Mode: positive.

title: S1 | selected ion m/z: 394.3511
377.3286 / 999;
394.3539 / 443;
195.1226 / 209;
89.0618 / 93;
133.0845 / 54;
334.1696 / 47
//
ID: C21H48NO5+; most likely C21H44O5 as [M+NH4]+. No structure assigned. This scan alone may not settle the call. Estimated probability 0.75. Retention time: 1.9 min.
Possible structures for C21H44O5 [M+NH4]+ (probability): 0.30 2-[2-[2-(2-tridecoxyethoxy)ethoxy]ethoxy]ethanol, CCCCCCCCCCCCCOCCOCCOCCOCCO; 0.06 2-[2-[2-[2-(11-methyldodecoxy)ethoxy]ethoxy]ethoxy]ethanol, CC(C)CCCCCCCCCCOCCOCCOCCOCCO; 0.64 none of these

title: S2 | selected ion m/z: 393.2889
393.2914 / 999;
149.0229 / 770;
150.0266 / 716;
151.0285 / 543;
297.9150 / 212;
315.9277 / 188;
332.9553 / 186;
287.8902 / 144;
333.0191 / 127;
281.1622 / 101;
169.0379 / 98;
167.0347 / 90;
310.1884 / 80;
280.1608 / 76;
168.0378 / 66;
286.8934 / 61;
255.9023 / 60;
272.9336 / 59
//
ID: Unassigned. Retention time: 11.3 min.

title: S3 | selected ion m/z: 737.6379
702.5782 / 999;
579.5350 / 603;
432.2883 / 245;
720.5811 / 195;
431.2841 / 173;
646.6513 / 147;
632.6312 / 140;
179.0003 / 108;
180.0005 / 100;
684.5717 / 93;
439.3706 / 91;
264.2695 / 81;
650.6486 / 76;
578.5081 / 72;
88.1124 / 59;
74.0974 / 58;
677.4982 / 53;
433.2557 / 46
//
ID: Low-mass fragments fit 88.1124 C5H14N+, 74.0974 C4H12N+. Retention time: 9.0 min.

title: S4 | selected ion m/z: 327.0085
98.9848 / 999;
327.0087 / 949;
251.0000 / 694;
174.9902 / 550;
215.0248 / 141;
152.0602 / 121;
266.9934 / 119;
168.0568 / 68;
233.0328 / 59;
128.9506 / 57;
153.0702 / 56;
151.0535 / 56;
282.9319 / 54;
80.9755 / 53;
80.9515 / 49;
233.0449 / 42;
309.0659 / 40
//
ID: Best ion formula, uncertain: C9H19Cl3O4P+. The call may need more than this one scan. Retention time: 13.0 min.

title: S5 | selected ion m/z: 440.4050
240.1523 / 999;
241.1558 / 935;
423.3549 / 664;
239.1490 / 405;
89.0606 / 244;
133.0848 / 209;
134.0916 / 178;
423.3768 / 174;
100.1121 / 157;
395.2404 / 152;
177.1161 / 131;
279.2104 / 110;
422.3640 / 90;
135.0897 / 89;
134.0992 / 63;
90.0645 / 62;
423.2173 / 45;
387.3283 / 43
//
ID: Neutral losses: NH3 to 423.3768. Low-mass fragments fit 100.1121 C6H14N+, 89.0606 C4H9O2+. Commonly read as 89.0606 (polyethylene glycol unit), though other structures fit. Retention time: 2.1 min.

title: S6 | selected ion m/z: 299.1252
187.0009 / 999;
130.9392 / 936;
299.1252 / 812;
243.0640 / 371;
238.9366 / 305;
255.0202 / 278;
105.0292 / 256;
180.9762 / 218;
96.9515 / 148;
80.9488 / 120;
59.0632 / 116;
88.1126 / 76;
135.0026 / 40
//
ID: Neutral losses: C4H8 to 243.0640. Low-mass fragments fit 88.1126 C5H14N+. Retention time: 11.9 min.

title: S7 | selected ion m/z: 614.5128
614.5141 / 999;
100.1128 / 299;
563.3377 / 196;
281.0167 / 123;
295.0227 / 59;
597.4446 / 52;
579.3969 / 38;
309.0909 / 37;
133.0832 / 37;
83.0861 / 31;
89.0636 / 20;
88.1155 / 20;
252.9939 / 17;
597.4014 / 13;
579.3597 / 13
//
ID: Low-mass fragments fit 100.1128 C6H14N+, 83.0861 C6H11+. Retention time: 11.0 min.

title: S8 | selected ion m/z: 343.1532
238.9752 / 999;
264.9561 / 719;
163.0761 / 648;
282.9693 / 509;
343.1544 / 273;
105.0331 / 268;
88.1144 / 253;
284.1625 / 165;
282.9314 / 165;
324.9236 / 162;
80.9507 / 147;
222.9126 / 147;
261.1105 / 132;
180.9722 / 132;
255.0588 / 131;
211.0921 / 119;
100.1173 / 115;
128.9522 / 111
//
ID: Fragments: 163.0761 C10H11O2+, 105.0331 C7H5O+. Best ion formula, uncertain: C20H23O5+. Much of the strong signal is not assigned to this ion. Retention time: 17.4 min.

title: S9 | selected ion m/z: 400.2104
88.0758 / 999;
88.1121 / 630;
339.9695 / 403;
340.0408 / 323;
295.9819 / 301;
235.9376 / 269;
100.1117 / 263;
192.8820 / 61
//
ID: Low-mass fragments fit 100.1117 C6H14N+, 88.1121 C5H14N+, 88.0758 C4H10NO+. Retention time: 18.1 min.

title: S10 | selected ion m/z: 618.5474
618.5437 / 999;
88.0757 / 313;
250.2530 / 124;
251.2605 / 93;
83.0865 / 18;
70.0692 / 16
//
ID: Candidate ion formulas, none certain: C39H72NO4+ (91% of fragment height). Under C39H72NO4+: peaks explained: 250.2530 C17H32N+, 83.0865 C6H11+. Retention time: 8.2 min.

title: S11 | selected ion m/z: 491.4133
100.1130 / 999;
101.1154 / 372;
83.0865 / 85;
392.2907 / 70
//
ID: Low-mass fragments fit 100.1130 C6H14N+, 83.0865 C6H11+. Retention time: 17.3 min.

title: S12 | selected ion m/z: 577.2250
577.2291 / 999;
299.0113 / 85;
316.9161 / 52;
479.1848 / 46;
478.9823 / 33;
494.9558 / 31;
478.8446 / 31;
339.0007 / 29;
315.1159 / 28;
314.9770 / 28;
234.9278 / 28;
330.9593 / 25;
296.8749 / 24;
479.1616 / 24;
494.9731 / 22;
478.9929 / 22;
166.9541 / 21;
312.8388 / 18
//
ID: Best ion formula, uncertain: C27H38NaO12+. Retention time: 0.4 min.

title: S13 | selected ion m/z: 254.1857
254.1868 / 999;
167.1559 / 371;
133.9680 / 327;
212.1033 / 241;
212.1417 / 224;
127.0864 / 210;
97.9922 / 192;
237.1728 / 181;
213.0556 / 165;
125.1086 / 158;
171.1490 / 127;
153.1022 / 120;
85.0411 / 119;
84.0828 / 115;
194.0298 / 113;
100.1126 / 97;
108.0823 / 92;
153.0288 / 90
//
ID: Low-mass fragments fit 125.1086 C7H13N2+, 100.1126 C6H14N+. Retention time: 12.5 min.

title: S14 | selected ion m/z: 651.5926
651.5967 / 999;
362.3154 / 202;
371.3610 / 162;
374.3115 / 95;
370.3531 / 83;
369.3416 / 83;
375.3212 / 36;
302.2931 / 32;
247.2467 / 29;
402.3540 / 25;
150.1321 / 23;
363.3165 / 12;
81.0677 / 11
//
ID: Best ion formula, uncertain: C45H77O2+. What was isolated is the M+2 isotope of that ion. Retention time: 10.6 min.

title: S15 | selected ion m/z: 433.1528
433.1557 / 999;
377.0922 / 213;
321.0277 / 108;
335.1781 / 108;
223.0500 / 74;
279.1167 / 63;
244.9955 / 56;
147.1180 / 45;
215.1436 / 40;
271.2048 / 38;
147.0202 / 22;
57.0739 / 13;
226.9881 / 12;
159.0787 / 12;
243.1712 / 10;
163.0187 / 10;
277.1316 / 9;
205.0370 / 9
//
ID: Neutral losses: C4H8 to 377.0922, H3PO4 to 335.1781. Low-mass fragments fit 147.1180 C11H15+. Candidate ion formulas, none certain: C21H26N2O6P+ (88% of fragment height). Retention time: 2.1 min.

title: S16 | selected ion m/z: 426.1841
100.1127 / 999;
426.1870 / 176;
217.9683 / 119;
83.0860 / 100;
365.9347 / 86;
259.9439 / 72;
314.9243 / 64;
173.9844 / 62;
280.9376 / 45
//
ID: Low-mass fragments fit 100.1127 C6H14N+, 83.0860 C6H11+. Retention time: 18.4 min.

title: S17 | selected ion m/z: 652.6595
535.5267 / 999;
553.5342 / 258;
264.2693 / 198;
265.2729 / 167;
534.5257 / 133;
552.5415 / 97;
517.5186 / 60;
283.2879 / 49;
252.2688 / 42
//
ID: Likely inorganic or metal-containing ion. Estimated probability 0.80. Retention time: 7.1 min.

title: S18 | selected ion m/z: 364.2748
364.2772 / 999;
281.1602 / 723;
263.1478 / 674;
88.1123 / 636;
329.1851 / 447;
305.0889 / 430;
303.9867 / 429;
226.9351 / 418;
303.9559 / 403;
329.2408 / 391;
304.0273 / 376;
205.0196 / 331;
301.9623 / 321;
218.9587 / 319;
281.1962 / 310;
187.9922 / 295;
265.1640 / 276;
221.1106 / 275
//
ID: Low-mass fragments fit 88.1123 C5H14N+. Retention time: 14.5 min.

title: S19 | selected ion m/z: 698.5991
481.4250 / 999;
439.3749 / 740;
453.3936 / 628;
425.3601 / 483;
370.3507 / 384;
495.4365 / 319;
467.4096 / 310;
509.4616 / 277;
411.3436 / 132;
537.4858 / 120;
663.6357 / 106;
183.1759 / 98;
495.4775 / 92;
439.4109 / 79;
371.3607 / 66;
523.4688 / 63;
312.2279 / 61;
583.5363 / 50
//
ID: Best ion formula, uncertain: C45H78NO4+. Likely class: Steroids and steroid derivatives. What was isolated is the M+2 isotope of that ion. Estimated probability 0.84. Retention time: 9.2 min.

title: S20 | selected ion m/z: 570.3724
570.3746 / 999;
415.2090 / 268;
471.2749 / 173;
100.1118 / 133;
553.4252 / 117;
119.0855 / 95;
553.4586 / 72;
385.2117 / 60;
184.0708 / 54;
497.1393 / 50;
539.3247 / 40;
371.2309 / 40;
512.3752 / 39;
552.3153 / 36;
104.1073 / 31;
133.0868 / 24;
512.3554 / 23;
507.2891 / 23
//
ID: Low-mass fragments fit 119.0855 C9H11+, 104.1073 C5H14NO+, 100.1118 C6H14N+. Retention time: 1.7 min.

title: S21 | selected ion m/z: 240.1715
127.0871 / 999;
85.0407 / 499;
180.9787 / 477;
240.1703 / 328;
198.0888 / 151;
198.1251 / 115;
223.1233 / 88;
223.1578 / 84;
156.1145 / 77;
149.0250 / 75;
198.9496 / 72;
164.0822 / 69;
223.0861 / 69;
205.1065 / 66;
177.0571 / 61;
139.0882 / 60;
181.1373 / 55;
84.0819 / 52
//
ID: Neutral losses: C3H6 to 198.1251. Low-mass fragments fit 85.0407 C3H5N2O+, 84.0819 C5H10N+. Retention time: 15.9 min.

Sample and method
Source: Homo sapiens
Clinical group: scleroderma, low risk of PAH
Material: plasma
Treatment: rest
Method: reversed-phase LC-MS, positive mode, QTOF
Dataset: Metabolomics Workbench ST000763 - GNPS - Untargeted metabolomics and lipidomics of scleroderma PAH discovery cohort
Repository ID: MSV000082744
